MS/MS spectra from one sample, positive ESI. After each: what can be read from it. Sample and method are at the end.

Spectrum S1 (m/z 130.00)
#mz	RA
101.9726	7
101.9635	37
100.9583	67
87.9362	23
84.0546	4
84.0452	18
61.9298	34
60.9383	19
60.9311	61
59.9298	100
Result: Likely inorganic or metal-containing ion. Eluted at 973 s.

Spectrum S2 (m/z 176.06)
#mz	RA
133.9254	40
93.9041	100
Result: Likely inorganic or metal-containing ion. A better scan would help confirm this. Eluted at 972 s.

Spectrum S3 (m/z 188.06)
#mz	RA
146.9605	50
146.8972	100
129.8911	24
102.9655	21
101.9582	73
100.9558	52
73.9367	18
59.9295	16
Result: Likely inorganic or metal-containing ion. Eluted at 974 s.

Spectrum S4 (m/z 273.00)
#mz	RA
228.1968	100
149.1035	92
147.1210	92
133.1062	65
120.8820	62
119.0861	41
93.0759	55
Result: Likely inorganic or metal-containing ion. A better scan would help confirm this. Eluted at 971 s.

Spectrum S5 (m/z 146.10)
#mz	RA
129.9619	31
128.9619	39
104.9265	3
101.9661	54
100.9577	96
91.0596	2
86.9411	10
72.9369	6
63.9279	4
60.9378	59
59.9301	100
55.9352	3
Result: Likely inorganic or metal-containing ion. Eluted at 975 s.

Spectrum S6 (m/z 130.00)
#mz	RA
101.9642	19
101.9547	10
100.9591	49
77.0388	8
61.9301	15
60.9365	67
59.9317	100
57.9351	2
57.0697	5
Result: Likely inorganic or metal-containing ion. Eluted at 976 s.

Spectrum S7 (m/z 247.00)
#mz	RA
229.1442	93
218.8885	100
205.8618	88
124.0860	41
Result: Likely inorganic or metal-containing ion. A better scan would help confirm this. Eluted at 971 s.

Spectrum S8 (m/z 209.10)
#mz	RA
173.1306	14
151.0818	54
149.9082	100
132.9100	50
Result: Likely inorganic or metal-containing ion. A better scan would help confirm this. Eluted at 971 s.

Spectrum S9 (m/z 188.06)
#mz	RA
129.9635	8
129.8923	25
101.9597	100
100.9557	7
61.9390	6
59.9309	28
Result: Likely inorganic or metal-containing ion. Eluted at 972 s.

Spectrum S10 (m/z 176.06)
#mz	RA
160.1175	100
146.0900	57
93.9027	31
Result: Likely inorganic or metal-containing ion. A better scan would help confirm this. Eluted at 974 s.

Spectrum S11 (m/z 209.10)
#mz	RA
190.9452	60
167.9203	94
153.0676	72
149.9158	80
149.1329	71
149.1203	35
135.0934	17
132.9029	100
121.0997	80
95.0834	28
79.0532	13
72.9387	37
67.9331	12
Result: Likely inorganic or metal-containing ion. A better scan would help confirm this. Eluted at 973 s.

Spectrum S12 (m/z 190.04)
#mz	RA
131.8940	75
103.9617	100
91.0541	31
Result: Likely inorganic or metal-containing ion. A better scan would help confirm this. Eluted at 972 s.

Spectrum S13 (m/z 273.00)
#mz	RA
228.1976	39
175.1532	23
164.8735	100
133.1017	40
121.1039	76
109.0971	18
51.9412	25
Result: Likely inorganic or metal-containing ion. A better scan would help confirm this. Eluted at 974 s.

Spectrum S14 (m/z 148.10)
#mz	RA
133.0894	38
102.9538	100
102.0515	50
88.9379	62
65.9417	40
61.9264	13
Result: Likely inorganic or metal-containing ion. A better scan would help confirm this. Eluted at 975 s.

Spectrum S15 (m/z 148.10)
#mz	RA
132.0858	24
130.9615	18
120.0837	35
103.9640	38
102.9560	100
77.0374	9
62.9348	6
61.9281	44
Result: Likely inorganic or metal-containing ion. Eluted at 972 s.

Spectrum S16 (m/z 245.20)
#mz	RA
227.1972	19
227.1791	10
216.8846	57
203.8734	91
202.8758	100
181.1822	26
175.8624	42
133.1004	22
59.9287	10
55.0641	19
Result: Likely inorganic or metal-containing ion. A better scan would help confirm this. Eluted at 973 s.

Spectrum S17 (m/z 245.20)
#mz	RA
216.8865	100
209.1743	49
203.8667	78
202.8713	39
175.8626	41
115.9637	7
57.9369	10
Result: Likely inorganic or metal-containing ion. Eluted at 971 s.

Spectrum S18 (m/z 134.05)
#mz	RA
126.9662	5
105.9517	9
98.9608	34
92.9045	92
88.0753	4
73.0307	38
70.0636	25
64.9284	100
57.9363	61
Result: Likely inorganic or metal-containing ion. Eluted at 975 s.

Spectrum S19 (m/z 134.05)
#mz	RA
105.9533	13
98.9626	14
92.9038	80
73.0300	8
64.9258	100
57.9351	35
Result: Likely inorganic or metal-containing ion. Eluted at 972 s.

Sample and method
Sample origin: Mus musculus
Mass spectrometer: ABI Sciex 5600 TripleTOF
Study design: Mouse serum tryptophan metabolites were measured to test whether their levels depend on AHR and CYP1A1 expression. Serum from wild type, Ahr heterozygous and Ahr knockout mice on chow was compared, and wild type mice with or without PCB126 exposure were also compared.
Run details: treatment: none (chow diet); material: serum; genotype: Ahr heterozygous (Ahr+/-); chromatography: Reversed phase; ACQUITY UPLC BEH C18 (100 x 2.1mm,1.7um)
Project: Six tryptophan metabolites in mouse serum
